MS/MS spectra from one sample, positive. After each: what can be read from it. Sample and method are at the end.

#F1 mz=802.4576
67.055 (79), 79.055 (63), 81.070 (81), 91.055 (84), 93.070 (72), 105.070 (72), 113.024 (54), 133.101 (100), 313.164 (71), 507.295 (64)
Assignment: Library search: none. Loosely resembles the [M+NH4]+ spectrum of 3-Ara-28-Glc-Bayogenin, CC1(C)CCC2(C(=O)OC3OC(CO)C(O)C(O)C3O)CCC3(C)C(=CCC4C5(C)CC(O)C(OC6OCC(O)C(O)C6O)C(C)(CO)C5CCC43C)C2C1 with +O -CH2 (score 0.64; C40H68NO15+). Formula: undetermined. By mass alone: 133.101 C10H13+, 113.024 C5H5O3+, 105.070 C8H9+, 93.070 C7H9+, 91.055 C7H7+, 81.070 C6H9+, 79.055 C6H7+. CE 27.5.

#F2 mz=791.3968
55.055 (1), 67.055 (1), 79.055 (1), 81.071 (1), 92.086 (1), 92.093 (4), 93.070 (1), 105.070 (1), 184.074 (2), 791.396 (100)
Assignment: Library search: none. Formula: undetermined. By mass alone: 105.070 C8H9+, 93.070 C7H9+, 81.071 C6H9+, 79.055 C6H7+, 55.055 C4H7+. CE 27.5.

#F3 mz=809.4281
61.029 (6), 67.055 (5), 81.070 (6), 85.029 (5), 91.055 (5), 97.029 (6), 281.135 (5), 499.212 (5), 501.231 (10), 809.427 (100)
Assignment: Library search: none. Formula: undetermined. By mass alone: 97.029 C5H5O2+, 91.055 C7H7+, 85.029 C4H5O2+, 81.070 C6H9+, 67.055 C5H7+. CE 27.5.

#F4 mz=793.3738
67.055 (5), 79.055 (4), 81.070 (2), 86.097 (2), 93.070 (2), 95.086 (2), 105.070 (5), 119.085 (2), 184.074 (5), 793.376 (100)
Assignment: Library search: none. Formula: undetermined. By mass alone: 119.085 C9H11+, 105.070 C8H9+, 95.086 C7H11+, 93.070 C7H9+, 86.097 C5H12N+, 81.070 C6H9+, 79.055 C6H7+, 67.055 C5H7+. CE 27.5.

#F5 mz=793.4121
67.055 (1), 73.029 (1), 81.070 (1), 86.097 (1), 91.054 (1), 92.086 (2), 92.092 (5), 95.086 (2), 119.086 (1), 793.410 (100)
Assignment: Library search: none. Formula: undetermined. By mass alone: 119.086 C9H11+, 95.086 C7H11+, 91.054 C7H7+, 86.097 C5H12N+, 81.070 C6H9+, 73.029 C3H5O2+, 67.055 C5H7+. CE 27.5.

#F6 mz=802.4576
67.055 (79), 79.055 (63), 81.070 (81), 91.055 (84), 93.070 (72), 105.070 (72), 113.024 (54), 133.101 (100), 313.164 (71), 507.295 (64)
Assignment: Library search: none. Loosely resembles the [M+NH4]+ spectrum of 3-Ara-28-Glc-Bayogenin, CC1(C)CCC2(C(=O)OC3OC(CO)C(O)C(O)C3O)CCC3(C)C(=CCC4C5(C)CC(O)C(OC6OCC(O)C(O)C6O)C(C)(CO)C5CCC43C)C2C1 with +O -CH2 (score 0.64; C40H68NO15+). Formula: undetermined. By mass alone: 133.101 C10H13+, 113.024 C5H5O3+, 105.070 C8H9+, 93.070 C7H9+, 91.055 C7H7+, 81.070 C6H9+, 79.055 C6H7+. CE 27.5.

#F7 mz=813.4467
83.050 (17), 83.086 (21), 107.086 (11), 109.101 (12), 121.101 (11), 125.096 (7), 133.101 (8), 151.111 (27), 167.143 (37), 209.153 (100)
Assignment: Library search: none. Formula: undetermined. By mass alone: 133.101 C10H13+, 125.096 C8H13O+, 121.101 C9H13+, 109.101 C8H13+, 107.086 C8H11+, 83.086 C6H11+, 83.050 C5H7O+. CE 27.5.

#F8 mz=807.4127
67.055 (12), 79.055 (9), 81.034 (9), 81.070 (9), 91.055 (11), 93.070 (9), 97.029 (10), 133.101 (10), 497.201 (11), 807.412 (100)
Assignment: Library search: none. Formula: undetermined. By mass alone: 133.101 C10H13+, 97.029 C5H5O2+, 93.070 C7H9+, 91.055 C7H7+, 81.070 C6H9+, 81.034 C5H5O+, 79.055 C6H7+. CE 27.5.

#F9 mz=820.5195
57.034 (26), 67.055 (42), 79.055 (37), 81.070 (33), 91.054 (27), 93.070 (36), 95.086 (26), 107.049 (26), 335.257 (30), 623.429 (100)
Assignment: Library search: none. Formula: undetermined. By mass alone: 107.049 C7H7O+, 95.086 C7H11+, 93.070 C7H9+, 91.054 C7H7+, 81.070 C6H9+, 79.055 C6H7+, 67.055 C5H7+. CE 27.5.

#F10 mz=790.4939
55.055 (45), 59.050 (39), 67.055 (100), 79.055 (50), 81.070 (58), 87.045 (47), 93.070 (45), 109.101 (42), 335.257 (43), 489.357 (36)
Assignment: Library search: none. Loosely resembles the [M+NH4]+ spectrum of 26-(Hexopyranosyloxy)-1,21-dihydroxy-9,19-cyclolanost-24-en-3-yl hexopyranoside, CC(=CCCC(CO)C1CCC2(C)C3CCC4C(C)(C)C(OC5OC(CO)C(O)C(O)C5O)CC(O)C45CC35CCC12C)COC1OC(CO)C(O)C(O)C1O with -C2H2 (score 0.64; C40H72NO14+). Formula: undetermined. By mass alone: 109.101 C8H13+, 93.070 C7H9+, 87.045 C4H7O2+, 81.070 C6H9+, 79.055 C6H7+, 67.055 C5H7+. CE 27.5.

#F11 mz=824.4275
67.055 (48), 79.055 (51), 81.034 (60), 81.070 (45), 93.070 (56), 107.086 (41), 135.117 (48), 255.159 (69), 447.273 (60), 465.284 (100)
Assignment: Likely formula C38H62O18 ([M+NH4]+, ion C38H66NO18+). Estimated probability 0.86. CE 27.5.
Annotated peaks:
67.055 = C5H7+
79.055 = C6H7+
81.034 = C5H5O+
81.070 = C6H9+
93.070 = C7H9+
107.086 = C8H11+
135.117 = C10H15+
255.159 = C14H23O4+
465.284 = C26H41O7+

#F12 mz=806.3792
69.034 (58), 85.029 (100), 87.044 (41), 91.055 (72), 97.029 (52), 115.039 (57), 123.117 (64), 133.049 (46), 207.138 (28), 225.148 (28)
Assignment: Ion formula probably C37H60NO18+. Estimated probability 0.69. CE 27.5.
Annotated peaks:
69.034 = C4H5O+
85.029 = C4H5O2+
87.044 = C4H7O2+
91.055 = C7H7+
97.029 = C5H5O2+
115.039 = C5H7O3+
123.117 = C9H15+
133.049 = C5H9O4+
207.138 = C13H19O2+
225.148 = C13H21O3+

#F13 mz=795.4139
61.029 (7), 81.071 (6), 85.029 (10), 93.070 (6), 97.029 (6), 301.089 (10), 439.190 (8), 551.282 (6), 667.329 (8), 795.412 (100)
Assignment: Likely formula C39H64O15 ([M+Na]+, ion C39H64NaO15+). Estimated probability 0.75. CE 27.5.
Annotated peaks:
61.029 = C2H5O2+
81.071 = C6H9+
85.029 = C4H5O2+
93.070 = C7H9+
97.029 = C5H5O2+
301.089 = C11H18NaO8+
551.282 = C27H44NaO10+
667.329 = C32H52NaO13+
795.412 = precursor

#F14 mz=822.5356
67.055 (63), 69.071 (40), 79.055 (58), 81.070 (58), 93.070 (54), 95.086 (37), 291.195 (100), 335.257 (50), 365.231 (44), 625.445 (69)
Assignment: Likely formula C45H72O12 ([M+NH4]+, ion C45H76NO12+). Estimated probability 0.74. CE 27.5.
Annotated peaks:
67.055 = C5H7+
69.071 = C5H9+
79.055 = C6H7+
81.070 = C6H9+
93.070 = C7H9+
95.086 = C7H11+
291.195 = C18H27O3+
335.257 = C21H35O3+
365.231 = C21H33O5+
625.445 = C39H61O6+

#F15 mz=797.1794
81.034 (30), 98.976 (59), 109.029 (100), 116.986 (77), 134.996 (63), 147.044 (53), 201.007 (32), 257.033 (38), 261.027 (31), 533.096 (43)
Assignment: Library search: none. Formula: undetermined. By mass alone: 109.029 C6H5O2+, 81.034 C5H5O+. CE 27.5.

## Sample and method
Source given for the study: Prunus persica
Acquired on: Q Exactive
Data set: Reference metabolome of Prunus persica, several tissues, redundant spectra removed
